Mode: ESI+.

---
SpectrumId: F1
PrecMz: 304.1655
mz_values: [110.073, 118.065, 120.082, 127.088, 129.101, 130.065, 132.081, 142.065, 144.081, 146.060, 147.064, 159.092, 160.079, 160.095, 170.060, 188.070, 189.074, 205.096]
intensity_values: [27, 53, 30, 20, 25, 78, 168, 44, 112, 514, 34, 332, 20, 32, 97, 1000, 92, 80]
[M+H]+ of C16H21N3O3; a weak lead is Val-trp, CC(C)C(N)C(=O)NC(Cc1c[nH]c2ccccc12)C(=O)O or something close to it. Class: Carboxylic acids and derivatives. Retention time: 3.7 min.
Fragment ions: 118.065 = C8H8N+; 130.065 = C9H8N+; 132.081 = C9H10N+; 142.065 = C10H8N+; 144.081 = C10H10N+; 146.060 = C9H8NO+; 159.092 = C10H11N2+; 170.060 = C11H8NO+; 188.070 = C11H10NO2+
Structure candidates for C16H21N3O3 [M+H]+, most likely first: Val-trp, CC(C)C(N)C(=O)NC(Cc1c[nH]c2ccccc12)C(=O)O, p=0.63; 2-(2-aminopentanoylamino)-3-(1H-indol-3-yl)propanoic acid, CCCC(N)C(=O)NC(Cc1c[nH]c2ccccc12)C(=O)O, p=0.07; tryptophylvaline, CC(C)C(NC(=O)C(N)Cc1c[nH]c2ccccc12)C(=O)O, p=0.04; something else, p=0.26

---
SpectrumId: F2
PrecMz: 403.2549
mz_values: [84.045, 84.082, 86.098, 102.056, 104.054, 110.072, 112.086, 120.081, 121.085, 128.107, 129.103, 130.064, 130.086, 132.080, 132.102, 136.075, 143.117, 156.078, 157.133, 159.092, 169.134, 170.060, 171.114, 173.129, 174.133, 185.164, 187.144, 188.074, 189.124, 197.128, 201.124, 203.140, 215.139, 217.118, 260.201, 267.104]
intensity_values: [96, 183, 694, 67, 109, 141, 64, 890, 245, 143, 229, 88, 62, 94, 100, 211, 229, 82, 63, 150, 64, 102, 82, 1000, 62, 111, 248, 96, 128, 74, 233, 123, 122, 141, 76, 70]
C18H35N4O6+; most likely C18H34N4O6 as [M+H]+. No structure assigned. Retention time: 3.8 min.
Fragment ions: 84.045 = C4H6NO+; 84.082 = C5H10N+; 86.098 = C5H12N+; 102.056 = C4H8NO2+; 110.072 = C5H8N3+; 120.081 = C8H10N+; 128.107 = C7H14NO+; 129.103 = C6H13N2O+; 132.080 = C9H10N+; 132.102 = C6H14NO2+; 136.075 = C8H10NO+; 156.078 = C6H10N3O2+; 159.092 = C10H11N2+; 169.134 = C9H17N2O+; 170.060 = C11H8NO+; 171.114 = C8H15N2O2+; 173.129 = C8H17N2O2+; 187.144 = C9H19N2O2+; 189.124 = C8H17N2O3+; 201.124 = C9H17N2O3+; 203.140 = C9H19N2O3+; 215.139 = C10H19N2O3+; 217.118 = C9H17N2O4+; 260.201 = C17H26NO+

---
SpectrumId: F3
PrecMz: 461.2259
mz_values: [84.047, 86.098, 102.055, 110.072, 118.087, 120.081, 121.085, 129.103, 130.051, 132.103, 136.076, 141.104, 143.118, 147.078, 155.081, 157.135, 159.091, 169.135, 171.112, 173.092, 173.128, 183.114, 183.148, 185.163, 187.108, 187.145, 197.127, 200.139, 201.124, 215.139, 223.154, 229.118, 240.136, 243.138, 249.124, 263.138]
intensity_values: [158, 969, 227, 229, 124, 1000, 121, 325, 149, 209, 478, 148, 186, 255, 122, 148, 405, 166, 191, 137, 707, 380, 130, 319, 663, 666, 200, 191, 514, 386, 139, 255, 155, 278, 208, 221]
C19H33N4O9+; most likely C19H32N4O9 as [M+H]+. No structure assigned. A better scan would help confirm this. Retention time: 3.8 min.
Fragment ions: 102.055 = C4H8NO2+; 110.072 = C5H8N3+; 118.087 = C5H12NO2+; 120.081 = C8H10N+; 129.103 = C6H13N2O+; 130.051 = C5H8NO3+; 132.103 = C6H14NO2+; 136.076 = C8H10NO+; 143.118 = C7H15N2O+; 147.078 = C5H11N2O3+; 155.081 = C7H11N2O2+; 169.135 = C9H17N2O+; 173.128 = C8H17N2O2+; 183.114 = C9H15N2O2+; 187.108 = C8H15N2O3+; 187.145 = C9H19N2O2+; 200.139 = C9H18N3O2+; 201.124 = C9H17N2O3+; 215.139 = C10H19N2O3+; 223.154 = C10H23O5+; 240.136 = C13H20O4+•; 243.138 = C16H19O2+; 249.124 = C13H17N2O3+

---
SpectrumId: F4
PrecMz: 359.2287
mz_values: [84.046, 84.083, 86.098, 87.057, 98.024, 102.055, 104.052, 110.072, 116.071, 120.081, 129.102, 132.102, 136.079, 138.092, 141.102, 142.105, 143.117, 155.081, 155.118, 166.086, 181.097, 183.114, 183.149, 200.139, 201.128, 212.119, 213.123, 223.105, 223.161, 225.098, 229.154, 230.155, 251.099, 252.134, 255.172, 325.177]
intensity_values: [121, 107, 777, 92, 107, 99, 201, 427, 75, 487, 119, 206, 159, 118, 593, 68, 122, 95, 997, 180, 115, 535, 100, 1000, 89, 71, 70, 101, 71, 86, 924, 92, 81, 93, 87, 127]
[M+H]+ of C16H30N4O5; a weak lead is Asn-Ile-Leu, CCC(C)C(NC(=O)C(N)CC(N)=O)C(=O)NC(CC(C)C)C(=O)O or something close to it. Retention time: 3.8 min.
Fragment ions: 98.024 = C4H4NO2+; 102.055 = C4H8NO2+; 110.072 = C5H8N3+; 116.071 = C5H10NO2+; 120.081 = C8H10N+; 129.102 = C6H13N2O+; 132.102 = C6H14NO2+; 138.092 = C8H12NO+; 141.102 = C7H13N2O+; 143.117 = C7H15N2O+; 155.081 = C7H11N2O2+; 155.118 = C8H15N2O+; 166.086 = C9H12NO2+; 181.097 = C9H13N2O2+; 183.114 = C9H15N2O2+; 200.139 = C9H18N3O2+; 201.128 = C14H17O+; 212.119 = C13H14N3+; 213.123 = C10H17N2O3+; 223.105 = C6H15N4O5+; 255.172 = C13H23N2O3+

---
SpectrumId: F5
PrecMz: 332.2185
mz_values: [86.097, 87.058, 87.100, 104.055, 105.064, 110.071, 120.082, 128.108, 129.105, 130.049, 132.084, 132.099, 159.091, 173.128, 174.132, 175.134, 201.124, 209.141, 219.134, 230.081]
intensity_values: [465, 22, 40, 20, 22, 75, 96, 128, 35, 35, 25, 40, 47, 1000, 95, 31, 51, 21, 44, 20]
[M+H]+ of C15H29N3O5; a weak lead is Ser-Ile-Leu, CCC(C)C(NC(=O)C(N)CO)C(=O)NC(CC(C)C)C(=O)O or something close to it. Class: Carboxylic acids and derivatives. Retention time: 3.8 min.
Fragment ions: 86.097 = C5H12N+; 110.071 = C5H8N3+; 120.082 = C8H10N+; 128.108 = C7H14NO+; 173.128 = C8H17N2O2+; 201.124 = C9H17N2O3+; 219.134 = C9H19N2O4+
Structure candidates for C15H29N3O5 [M+H]+, most likely first: Ser-Ile-Ile, CCC(C)C(NC(=O)C(NC(=O)C(N)CO)C(C)CC)C(=O)O, p=0.16; Ser-Ile-Leu, CCC(C)C(NC(=O)C(N)CO)C(=O)NC(CC(C)C)C(=O)O, p=0.10; Ser-Leu-Leu, CC(C)CC(NC(=O)C(CC(C)C)NC(=O)C(N)CO)C(=O)O, p=0.04; Ser-Leu-Ile, CCC(C)C(NC(=O)C(CC(C)C)NC(=O)C(N)CO)C(=O)O, p=0.04; something else, p=0.66

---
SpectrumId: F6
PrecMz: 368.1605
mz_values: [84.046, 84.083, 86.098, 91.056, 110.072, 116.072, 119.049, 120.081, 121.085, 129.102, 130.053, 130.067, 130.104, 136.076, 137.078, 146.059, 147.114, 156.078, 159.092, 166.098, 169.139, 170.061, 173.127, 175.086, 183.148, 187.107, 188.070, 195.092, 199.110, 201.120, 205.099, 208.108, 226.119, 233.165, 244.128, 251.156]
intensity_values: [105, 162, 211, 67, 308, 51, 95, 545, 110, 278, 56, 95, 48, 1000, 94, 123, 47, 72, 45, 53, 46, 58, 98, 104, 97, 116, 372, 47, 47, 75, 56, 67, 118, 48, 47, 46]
[M+H]+ of C20H21N3O4; a weak lead is YW dipeptide, NC(Cc1ccc(O)cc1)C(=O)NC(Cc1c[nH]c2ccccc12)C(=O)O or something close to it. Class: Carboxylic acids and derivatives. Retention time: 3.9 min.
Fragment ions: 86.098 = C5H12N+; 110.072 = C5H8N3+; 119.049 = C8H7O+; 120.081 = C8H10N+; 129.102 = C6H13N2O+; 136.076 = C8H10NO+; 156.078 = C6H10N3O2+; 159.092 = C10H11N2+; 166.098 = C8H12N3O+; 170.061 = C11H8NO+; 188.070 = C11H10NO2+; 195.092 = C13H11N2+; 226.119 = C10H16N3O3+; 251.156 = C17H19N2+
Structure candidates for C20H21N3O4 [M+H]+, most likely first: YW dipeptide, NC(Cc1ccc(O)cc1)C(=O)NC(Cc1c[nH]c2ccccc12)C(=O)O, p=0.40; something else, p=0.60

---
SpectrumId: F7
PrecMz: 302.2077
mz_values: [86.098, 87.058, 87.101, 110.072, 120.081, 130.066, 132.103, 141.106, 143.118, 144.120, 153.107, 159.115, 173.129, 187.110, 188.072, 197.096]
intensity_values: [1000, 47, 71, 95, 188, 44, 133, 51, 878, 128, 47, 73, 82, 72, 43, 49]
C14H28N3O4+; most likely C14H27N3O4 as [M+H]+. No structure assigned. A better scan would help confirm this. Retention time: 3.9 min.
Fragment ions: 110.072 = C5H8N3+; 120.081 = C8H10N+; 130.066 = C9H8N+; 132.103 = C6H14NO2+; 143.118 = C7H15N2O+; 173.129 = C8H17N2O2+
Structure candidates for C14H27N3O4 [M+H]+, most likely first: Gly-Ile-Ile, CCC(C)C(NC(=O)C(NC(=O)CN)C(C)CC)C(=O)O, p=0.15; Gly-Leu-Ile, CCC(C)C(NC(=O)C(CC(C)C)NC(=O)CN)C(=O)O, p=0.04; Gly-Ile-Leu, CCC(C)C(NC(=O)CN)C(=O)NC(CC(C)C)C(=O)O, p=0.04; something else, p=0.77

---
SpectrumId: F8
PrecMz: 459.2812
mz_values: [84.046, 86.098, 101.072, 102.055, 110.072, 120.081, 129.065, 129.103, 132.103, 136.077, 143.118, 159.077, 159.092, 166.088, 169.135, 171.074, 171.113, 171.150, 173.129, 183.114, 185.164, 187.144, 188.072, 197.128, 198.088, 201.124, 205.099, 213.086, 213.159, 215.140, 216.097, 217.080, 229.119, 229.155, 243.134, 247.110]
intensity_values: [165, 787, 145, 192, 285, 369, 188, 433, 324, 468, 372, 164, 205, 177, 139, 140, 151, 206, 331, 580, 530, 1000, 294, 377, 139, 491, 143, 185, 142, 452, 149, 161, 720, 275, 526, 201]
C21H39N4O7+; most likely C21H38N4O7 as [M+H]+. No structure assigned. A better scan would help confirm this. Retention time: 3.9 min.
Fragment ions: 86.098 = C5H12N+; 101.072 = C4H9N2O+; 102.055 = C4H8NO2+; 110.072 = C5H8N3+; 120.081 = C8H10N+; 129.103 = C6H13N2O+; 132.103 = C6H14NO2+; 136.077 = C8H10NO+; 143.118 = C7H15N2O+; 159.077 = C6H11N2O3+; 159.092 = C10H11N2+; 169.135 = C9H17N2O+; 171.113 = C8H15N2O2+; 171.150 = C9H19N2O+; 173.129 = C8H17N2O2+; 183.114 = C9H15N2O2+; 187.144 = C9H19N2O2+; 188.072 = C11H10NO2+; 197.128 = C10H17N2O2+; 198.088 = C8H12N3O3+; 201.124 = C9H17N2O3+; 215.140 = C10H19N2O3+; 229.119 = C10H17N2O4+; 229.155 = C11H21N2O3+; 243.134 = C11H19N2O4+

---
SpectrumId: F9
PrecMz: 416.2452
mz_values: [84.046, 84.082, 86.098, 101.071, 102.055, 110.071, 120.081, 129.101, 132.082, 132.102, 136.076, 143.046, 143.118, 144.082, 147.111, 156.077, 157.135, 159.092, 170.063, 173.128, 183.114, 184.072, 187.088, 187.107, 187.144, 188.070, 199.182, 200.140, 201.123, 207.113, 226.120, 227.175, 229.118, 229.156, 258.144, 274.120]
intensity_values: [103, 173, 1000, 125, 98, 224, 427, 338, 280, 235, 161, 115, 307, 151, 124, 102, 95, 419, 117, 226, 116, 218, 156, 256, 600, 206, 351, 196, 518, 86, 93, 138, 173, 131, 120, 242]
Low-mass fragments fit 159.092 C10H11N2+, 144.082 C10H10N+, 143.118 C7H15N2O+, 136.076 C8H10NO+, 132.102 C6H14NO2+, 132.082 C9H10N+, 120.081 C8H10N+, 110.071 C5H8N3+, 102.055 C4H8NO2+, 101.071 C4H9N2O+. Formula: undetermined. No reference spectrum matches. Retention time: 3.9 min.

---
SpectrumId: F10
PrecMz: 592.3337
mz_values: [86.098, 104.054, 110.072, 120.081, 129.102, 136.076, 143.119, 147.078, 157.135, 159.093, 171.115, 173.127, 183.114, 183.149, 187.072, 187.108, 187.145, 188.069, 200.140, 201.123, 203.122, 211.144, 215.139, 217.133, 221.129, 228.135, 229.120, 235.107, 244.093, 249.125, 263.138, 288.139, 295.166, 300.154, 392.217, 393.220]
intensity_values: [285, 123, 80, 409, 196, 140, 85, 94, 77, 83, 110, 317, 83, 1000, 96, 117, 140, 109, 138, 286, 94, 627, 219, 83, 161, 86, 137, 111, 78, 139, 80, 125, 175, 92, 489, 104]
[M+H]+ of C29H45N5O8; a weak lead is CC(C)CC(N)C(=O)NC(Cc1ccc(O)cc1)C(=O)N1CCCC1C(=O)NC(CC(C)C)C(=O)NC(CO)C(=O)O or something close to it. Class: Polypeptides. Retention time: 4.0 min.
Fragment ions: 86.098 = C5H12N+; 110.072 = C5H8N3+; 120.081 = C8H10N+; 129.102 = C6H13N2O+; 136.076 = C8H10NO+; 143.119 = C7H15N2O+; 147.078 = C5H11N2O3+; 159.093 = C10H11N2+; 183.114 = C9H15N2O2+; 183.149 = C10H19N2O+; 187.072 = C7H11N2O4+; 187.108 = C8H15N2O3+; 187.145 = C9H19N2O2+; 200.140 = C9H18N3O2+; 201.123 = C9H17N2O3+; 211.144 = C11H19N2O2+; 215.139 = C10H19N2O3+; 217.133 = C13H17N2O+; 221.129 = C12H17N2O2+; 228.135 = C10H18N3O3+; 229.120 = C10H17N2O4+; 235.107 = C10H13N5O2+•; 244.093 = C9H14N3O5+; 288.139 = C20H18NO+; 295.166 = C15H23N2O4+

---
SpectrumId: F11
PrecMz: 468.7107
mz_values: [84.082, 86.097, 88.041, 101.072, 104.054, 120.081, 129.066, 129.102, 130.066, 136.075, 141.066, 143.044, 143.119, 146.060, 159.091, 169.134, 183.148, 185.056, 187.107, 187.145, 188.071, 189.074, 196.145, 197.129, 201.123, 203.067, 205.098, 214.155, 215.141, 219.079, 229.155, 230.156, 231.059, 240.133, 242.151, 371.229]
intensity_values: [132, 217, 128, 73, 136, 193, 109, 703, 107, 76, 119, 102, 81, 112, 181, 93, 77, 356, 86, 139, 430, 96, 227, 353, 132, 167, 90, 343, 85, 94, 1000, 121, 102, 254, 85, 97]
Low-mass fragments fit 169.134 C9H17N2O+, 141.066 C6H9N2O2+, 129.102 C6H13N2O+, 129.066 C5H9N2O2+, 120.081 C8H10N+, 101.072 C4H9N2O+. Formula: undetermined. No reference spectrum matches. Retention time: 4.0 min.

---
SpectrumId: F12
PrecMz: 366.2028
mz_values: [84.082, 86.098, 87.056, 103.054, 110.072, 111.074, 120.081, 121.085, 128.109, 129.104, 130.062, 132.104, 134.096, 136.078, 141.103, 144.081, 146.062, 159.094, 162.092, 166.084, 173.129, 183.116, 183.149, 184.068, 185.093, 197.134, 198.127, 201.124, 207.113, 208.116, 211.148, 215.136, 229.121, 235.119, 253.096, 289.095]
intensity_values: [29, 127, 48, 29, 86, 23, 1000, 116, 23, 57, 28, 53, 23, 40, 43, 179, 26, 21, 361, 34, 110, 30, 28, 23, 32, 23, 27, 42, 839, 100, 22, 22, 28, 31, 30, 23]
C18H28N3O5+; most likely C18H27N3O5 as [M+H]+. No structure assigned. Class: Polypeptides. Retention time: 4.0 min.
Fragment ions: 87.056 = C3H7N2O+; 110.072 = C5H8N3+; 120.081 = C8H10N+; 141.103 = C7H13N2O+; 144.081 = C10H10N+; 162.092 = C10H12NO+; 173.129 = C8H17N2O2+; 201.124 = C9H17N2O3+; 207.113 = C11H15N2O2+
Structure candidates for C18H27N3O5 [M+H]+, most likely first: Ser-Phe-Leu, CC(C)CC(NC(=O)C(Cc1ccccc1)NC(=O)C(N)CO)C(=O)O, p=0.23; Ser-Phe-Ile, CCC(C)C(NC(=O)C(Cc1ccccc1)NC(=O)C(N)CO)C(=O)O, p=0.15; something else, p=0.62

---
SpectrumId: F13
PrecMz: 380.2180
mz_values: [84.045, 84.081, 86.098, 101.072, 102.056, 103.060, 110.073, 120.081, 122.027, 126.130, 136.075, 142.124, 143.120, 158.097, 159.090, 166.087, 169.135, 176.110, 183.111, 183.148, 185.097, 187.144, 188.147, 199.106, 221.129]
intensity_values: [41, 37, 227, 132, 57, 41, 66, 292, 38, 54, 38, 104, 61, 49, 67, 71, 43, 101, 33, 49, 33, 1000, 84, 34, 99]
[M+H]+ of C19H29N3O5; a weak lead is Thr-Ile-Phe, CCC(C)C(NC(=O)C(N)C(C)O)C(=O)NC(Cc1ccccc1)C(=O)O or something close to it. Class: Polypeptides. Retention time: 4.1 min.
Fragment ions: 84.045 = C4H6NO+; 101.072 = C4H9N2O+; 102.056 = C4H8NO2+; 120.081 = C8H10N+; 142.124 = C8H16NO+; 158.097 = C11H12N+; 166.087 = C9H12NO2+; 169.135 = C9H17N2O+; 187.144 = C9H19N2O2+; 221.129 = C12H17N2O2+
Structure candidates for C19H29N3O5 [M+H]+, most likely first: Thr-Ile-Phe, CCC(C)C(NC(=O)C(N)C(C)O)C(=O)NC(Cc1ccccc1)C(=O)O, p=0.44; Thr-Leu-Phe, CC(C)CC(NC(=O)C(N)C(C)O)C(=O)NC(Cc1ccccc1)C(=O)O, p=0.07; something else, p=0.49

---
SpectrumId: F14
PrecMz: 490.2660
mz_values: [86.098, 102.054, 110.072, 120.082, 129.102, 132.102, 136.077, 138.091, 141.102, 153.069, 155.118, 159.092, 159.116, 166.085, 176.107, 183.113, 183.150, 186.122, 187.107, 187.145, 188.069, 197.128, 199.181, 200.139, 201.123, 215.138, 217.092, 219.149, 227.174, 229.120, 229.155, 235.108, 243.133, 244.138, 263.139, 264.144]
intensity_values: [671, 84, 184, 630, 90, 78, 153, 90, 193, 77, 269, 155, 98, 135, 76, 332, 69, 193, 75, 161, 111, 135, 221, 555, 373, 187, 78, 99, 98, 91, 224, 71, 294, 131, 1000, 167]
Ion formula probably C24H36N5O6+. Retention time: 4.2 min.
Fragment ions: 110.072 = C5H8N3+; 120.082 = C8H10N+; 129.102 = C6H13N2O+; 132.102 = C6H14NO2+; 136.077 = C8H10NO+; 138.091 = C8H12NO+; 141.102 = C7H13N2O+; 155.118 = C8H15N2O+; 159.092 = C10H11N2+; 176.107 = C11H14NO+; 183.113 = C9H15N2O2+; 183.150 = C10H19N2O+; 187.145 = C9H19N2O2+; 197.128 = C8H15N5O+•; 199.181 = C11H23N2O+; 200.139 = C9H18N3O2+; 229.155 = C11H21N2O3+; 235.108 = C12H15N2O3+; 243.133 = C9H17N5O3+•; 263.139 = C14H19N2O3+

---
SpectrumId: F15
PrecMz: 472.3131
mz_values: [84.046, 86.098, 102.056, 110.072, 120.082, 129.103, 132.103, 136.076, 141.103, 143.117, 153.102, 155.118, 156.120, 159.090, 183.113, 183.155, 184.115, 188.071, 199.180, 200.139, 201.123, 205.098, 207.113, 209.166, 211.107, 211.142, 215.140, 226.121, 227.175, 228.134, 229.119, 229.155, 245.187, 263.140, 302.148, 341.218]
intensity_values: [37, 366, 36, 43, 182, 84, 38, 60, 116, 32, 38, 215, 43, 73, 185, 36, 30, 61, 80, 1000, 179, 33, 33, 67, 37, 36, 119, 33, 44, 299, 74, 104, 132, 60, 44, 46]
C22H42N5O6+; most likely C22H41N5O6 as [M+H]+. No structure assigned. Retention time: 4.2 min.
Fragment ions: 86.098 = C5H12N+; 110.072 = C5H8N3+; 120.082 = C8H10N+; 129.103 = C6H13N2O+; 136.076 = C8H10NO+; 141.103 = C7H13N2O+; 155.118 = C8H15N2O+; 183.113 = C9H15N2O2+; 188.071 = C11H10NO2+; 199.180 = C11H23N2O+; 200.139 = C9H18N3O2+; 209.166 = C12H21N2O+; 215.140 = C10H19N2O3+; 227.175 = C12H23N2O2+; 229.119 = C10H17N2O4+; 229.155 = C11H21N2O3+; 245.187 = C12H25N2O3+; 302.148 = C11H20N5O5+; 341.218 = C16H29N4O4+

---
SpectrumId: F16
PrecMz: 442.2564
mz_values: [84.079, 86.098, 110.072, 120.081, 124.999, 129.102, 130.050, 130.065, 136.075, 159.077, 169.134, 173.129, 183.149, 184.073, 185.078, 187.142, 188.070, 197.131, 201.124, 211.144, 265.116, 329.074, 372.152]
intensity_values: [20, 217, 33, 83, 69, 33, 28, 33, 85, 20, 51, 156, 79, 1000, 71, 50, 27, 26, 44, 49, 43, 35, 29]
A weak lead: LPC 11:0;O, C19H40NO8P, [M+H]+. A better scan would help confirm this. Retention time: 4.3 min.
Fragment ions: 86.098 = C5H12N+; 120.081 = C8H10N+; 184.073 = C5H15NO4P+

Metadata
Sample origin: Kyphosus hawaiiensis
Instrument: maXis
Preparation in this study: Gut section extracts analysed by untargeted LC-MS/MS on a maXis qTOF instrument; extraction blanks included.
Material: gut (foregut or midgut)
Setting: farmed
Treatment: Sargassum diet
Title: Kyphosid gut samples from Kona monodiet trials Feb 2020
Tags: fish, seaweed, digestion, metabolomics
MassIVE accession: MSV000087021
